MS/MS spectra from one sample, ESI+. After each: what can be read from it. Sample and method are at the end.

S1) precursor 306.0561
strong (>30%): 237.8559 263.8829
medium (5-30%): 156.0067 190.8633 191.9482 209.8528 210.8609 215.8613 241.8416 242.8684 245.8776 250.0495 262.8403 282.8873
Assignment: Reads as inorganic or metal-containing ion. It comes off at 90 s.

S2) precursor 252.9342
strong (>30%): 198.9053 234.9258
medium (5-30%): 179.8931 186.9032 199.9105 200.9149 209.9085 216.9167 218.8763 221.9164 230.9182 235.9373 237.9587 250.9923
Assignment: Reads as inorganic or metal-containing ion. It comes off at 100 s.

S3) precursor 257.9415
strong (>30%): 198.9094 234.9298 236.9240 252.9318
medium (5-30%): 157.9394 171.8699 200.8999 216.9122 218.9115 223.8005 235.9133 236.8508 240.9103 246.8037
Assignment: Reads as inorganic or metal-containing ion. It comes off at 744 s.

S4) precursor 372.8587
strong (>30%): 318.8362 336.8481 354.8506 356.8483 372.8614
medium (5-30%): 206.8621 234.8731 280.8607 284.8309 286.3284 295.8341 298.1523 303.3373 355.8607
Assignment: Reads as inorganic or metal-containing ion. It comes off at 759 s.

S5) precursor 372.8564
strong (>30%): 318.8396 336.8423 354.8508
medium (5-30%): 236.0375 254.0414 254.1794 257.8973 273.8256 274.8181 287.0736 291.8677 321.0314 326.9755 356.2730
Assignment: Reads as inorganic or metal-containing ion. It comes off at 103 s.

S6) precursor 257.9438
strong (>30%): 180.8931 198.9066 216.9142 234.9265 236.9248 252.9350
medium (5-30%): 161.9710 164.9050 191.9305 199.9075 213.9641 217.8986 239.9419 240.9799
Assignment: Reads as inorganic or metal-containing ion. It comes off at 97 s.

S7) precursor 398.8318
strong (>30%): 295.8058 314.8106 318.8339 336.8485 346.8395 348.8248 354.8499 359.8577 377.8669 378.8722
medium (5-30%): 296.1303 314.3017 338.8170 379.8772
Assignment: Reads as inorganic or metal-containing ion. It comes off at 761 s.

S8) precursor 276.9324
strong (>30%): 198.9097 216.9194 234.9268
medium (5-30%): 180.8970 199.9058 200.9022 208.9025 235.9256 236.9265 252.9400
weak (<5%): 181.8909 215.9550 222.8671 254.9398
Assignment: Reads as inorganic or metal-containing ion. It comes off at 101 s.

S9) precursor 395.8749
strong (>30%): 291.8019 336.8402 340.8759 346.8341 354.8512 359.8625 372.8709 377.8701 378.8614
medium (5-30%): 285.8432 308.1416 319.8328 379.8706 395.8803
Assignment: Reads as inorganic or metal-containing ion. It comes off at 772 s.

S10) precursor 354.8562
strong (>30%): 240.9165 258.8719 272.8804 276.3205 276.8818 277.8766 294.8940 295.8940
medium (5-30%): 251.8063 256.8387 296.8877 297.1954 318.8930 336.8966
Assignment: Reads as inorganic or metal-containing ion. It comes off at 776 s.

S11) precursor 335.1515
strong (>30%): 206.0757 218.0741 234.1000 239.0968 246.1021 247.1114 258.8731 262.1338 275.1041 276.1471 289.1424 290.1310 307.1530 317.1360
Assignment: Tentatively Amifloxacin, CNn1cc(C(=O)O)c(=O)c2cc(F)c(N3CCN(C)CC3)cc21 (C16H19FN4O3, [M+H]+). It comes off at 232 s.

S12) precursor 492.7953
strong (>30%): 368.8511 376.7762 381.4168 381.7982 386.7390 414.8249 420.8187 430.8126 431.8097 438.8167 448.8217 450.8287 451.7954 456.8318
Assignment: Reads as inorganic or metal-containing ion. It comes off at 755 s.

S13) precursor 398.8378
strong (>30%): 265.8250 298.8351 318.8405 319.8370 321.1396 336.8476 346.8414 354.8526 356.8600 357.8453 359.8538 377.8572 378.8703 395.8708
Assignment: Reads as inorganic or metal-containing ion. It comes off at 782 s.

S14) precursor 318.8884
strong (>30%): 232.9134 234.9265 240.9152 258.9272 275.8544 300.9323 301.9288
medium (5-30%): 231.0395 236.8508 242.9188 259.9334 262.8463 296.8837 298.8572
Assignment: Reads as inorganic or metal-containing ion. It comes off at 770 s.

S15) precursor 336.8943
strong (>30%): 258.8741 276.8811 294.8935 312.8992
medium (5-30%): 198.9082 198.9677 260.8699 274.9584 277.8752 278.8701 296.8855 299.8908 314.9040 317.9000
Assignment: Reads as inorganic or metal-containing ion. It comes off at 100 s.

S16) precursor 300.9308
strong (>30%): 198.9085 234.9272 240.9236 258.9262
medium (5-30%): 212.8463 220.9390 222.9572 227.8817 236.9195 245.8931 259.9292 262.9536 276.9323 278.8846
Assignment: Reads as inorganic or metal-containing ion. It comes off at 747 s.

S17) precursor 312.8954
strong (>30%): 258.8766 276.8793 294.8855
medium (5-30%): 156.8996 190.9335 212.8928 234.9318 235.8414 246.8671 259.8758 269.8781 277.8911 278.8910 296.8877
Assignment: Reads as inorganic or metal-containing ion. It comes off at 760 s.

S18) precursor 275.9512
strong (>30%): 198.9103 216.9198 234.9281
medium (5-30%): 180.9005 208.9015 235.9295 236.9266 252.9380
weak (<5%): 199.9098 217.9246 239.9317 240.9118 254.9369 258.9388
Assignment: Reads as inorganic or metal-containing ion. It comes off at 753 s.

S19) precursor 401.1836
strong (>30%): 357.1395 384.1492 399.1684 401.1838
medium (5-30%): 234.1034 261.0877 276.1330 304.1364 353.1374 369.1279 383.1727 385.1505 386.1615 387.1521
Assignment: Best ion formula, uncertain: C25H25N2O3+. It comes off at 204 s.

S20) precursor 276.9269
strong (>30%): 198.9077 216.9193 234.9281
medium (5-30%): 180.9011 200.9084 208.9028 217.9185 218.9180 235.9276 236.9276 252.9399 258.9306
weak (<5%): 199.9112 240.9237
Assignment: Reads as inorganic or metal-containing ion. It comes off at 751 s.

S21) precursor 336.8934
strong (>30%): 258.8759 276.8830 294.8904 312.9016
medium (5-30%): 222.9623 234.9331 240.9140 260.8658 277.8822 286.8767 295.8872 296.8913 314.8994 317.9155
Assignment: Reads as inorganic or metal-containing ion. It comes off at 753 s.

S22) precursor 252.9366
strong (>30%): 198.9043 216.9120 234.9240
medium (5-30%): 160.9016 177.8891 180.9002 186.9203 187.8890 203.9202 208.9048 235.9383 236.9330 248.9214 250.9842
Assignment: Reads as inorganic or metal-containing ion. It comes off at 781 s.

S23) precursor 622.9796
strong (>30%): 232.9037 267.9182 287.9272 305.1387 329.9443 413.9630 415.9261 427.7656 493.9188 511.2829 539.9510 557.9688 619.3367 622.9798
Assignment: Reads as inorganic or metal-containing ion. It comes off at 718 s.

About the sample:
Organism or sample type: Cyanobacteria
Instrument: microTOF LC
Study design: Extracts of freshwater cyanobacteria strains from a culture collection were profiled by LC-MS. Crude extracts and selected fractions (75% and 100% MeOH) after C8 chromatography were analysed. No explicit comparison is designed.
Preparation in this study: Crude extracts and 75% and 100% MeOH fractions after C8 chromatography; analysed by LC-MS on a microTOF LC instrument.
This injection: method: microTOF LC; material: culture extract; setting: freshwater
Study: Freshwater Cyanobacteria Crudes and Fractions University of Hawaii at Manoa
MassIVE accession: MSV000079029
